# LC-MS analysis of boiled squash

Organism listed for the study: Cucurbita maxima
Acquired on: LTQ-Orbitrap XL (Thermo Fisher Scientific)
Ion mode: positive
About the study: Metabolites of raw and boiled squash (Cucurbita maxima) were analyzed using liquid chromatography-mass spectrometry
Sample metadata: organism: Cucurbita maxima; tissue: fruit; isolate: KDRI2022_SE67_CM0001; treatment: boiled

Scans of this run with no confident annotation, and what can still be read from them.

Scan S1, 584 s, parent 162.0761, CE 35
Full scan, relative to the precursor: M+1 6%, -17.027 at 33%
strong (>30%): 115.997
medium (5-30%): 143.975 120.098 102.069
Best ion formula, uncertain: C6H12NO4+. Some main peaks are unassigned, so the spectrum may be mixed.

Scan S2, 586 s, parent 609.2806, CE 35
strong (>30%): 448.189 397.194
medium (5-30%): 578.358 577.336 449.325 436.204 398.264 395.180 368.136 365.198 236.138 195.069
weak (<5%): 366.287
Tentatively Reserpine, COC(=O)C1C2CC3c4[nH]c5cc(OC)ccc5c4CCN3CC2CC(OC(=O)c2cc(OC)c(OC)c(OC)c2)C1OC (C33H40N2O9, [M+H]+).
Ranked candidates for C33H40N2O9 [M+H]+: Reserpine, COC(=O)C1C2CC3c4[nH]c5cc(OC)ccc5c4CCN3CC2CC(OC(=O)c2cc(OC)c(OC)c(OC)c2)C1OC (0.56); Methoserpidine, COC(=O)C1C2CC3c4[nH]c5ccc(OC)cc5c4CCN3CC2CC(OC(=O)c2cc(OC)c(OC)c(OC)c2)C1OC (0.26); none of these (0.18)
Peaks: 395.180: C19H27N2O7+; 448.189: C30H26NO3+

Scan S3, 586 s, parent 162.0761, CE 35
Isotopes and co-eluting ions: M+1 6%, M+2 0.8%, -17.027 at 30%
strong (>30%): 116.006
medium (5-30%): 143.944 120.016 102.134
Best ion formula, uncertain: C6H12NO4+. Some main peaks are unassigned, so the spectrum may be mixed.

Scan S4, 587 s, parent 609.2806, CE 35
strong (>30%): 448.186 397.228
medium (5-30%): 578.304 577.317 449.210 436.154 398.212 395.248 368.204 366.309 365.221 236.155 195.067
Tentatively Reserpine, COC(=O)C1C2CC3c4[nH]c5cc(OC)ccc5c4CCN3CC2CC(OC(=O)c2cc(OC)c(OC)c(OC)c2)C1OC (C33H40N2O9, [M+H]+). This scan alone may not settle the call.
Ranked candidates for C33H40N2O9 [M+H]+: Reserpine, COC(=O)C1C2CC3c4[nH]c5cc(OC)ccc5c4CCN3CC2CC(OC(=O)c2cc(OC)c(OC)c(OC)c2)C1OC (0.53); Methoserpidine, COC(=O)C1C2CC3c4[nH]c5ccc(OC)cc5c4CCN3CC2CC(OC(=O)c2cc(OC)c(OC)c(OC)c2)C1OC (0.21); none of these (0.26)
Peaks: 195.067: C10H11O4+; 365.221: C23H29N2O2+; 395.248: C28H31N2+; 397.228: C27H29N2O+; 398.212: C27H28NO2+

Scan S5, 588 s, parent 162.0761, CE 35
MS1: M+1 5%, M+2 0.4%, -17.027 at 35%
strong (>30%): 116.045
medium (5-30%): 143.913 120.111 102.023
Best ion formula, uncertain: C6H12NO4+. Some main peaks are unassigned, so the spectrum may be mixed.

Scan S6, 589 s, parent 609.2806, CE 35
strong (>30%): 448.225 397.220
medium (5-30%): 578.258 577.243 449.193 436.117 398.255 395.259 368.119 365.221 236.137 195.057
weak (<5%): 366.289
Best ion formula, uncertain: C33H41N2O9+.
Peaks: 195.057: C12H7N2O+; 395.259: C26H35O3+; 448.225: C31H30NO2+

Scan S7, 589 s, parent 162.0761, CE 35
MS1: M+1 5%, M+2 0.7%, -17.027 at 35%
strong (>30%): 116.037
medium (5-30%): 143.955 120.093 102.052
Best ion formula, uncertain: C6H12NO4+. This scan alone may not settle the call. Some main peaks are unassigned, so the spectrum may be mixed.

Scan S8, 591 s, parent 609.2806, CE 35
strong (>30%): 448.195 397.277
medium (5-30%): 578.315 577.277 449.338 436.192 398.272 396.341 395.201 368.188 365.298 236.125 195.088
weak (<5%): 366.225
Tentatively Reserpine, COC(=O)C1C2CC3c4[nH]c5cc(OC)ccc5c4CCN3CC2CC(OC(=O)c2cc(OC)c(OC)c(OC)c2)C1OC (C33H40N2O9, [M+H]+).
Ranked candidates for C33H40N2O9 [M+H]+: Reserpine, COC(=O)C1C2CC3c4[nH]c5cc(OC)ccc5c4CCN3CC2CC(OC(=O)c2cc(OC)c(OC)c(OC)c2)C1OC (0.56); Methoserpidine, COC(=O)C1C2CC3c4[nH]c5ccc(OC)cc5c4CCN3CC2CC(OC(=O)c2cc(OC)c(OC)c(OC)c2)C1OC (0.05); none of these (0.39)
Peaks: 365.298: C25H37N2+; 448.195: C23H30NO8+
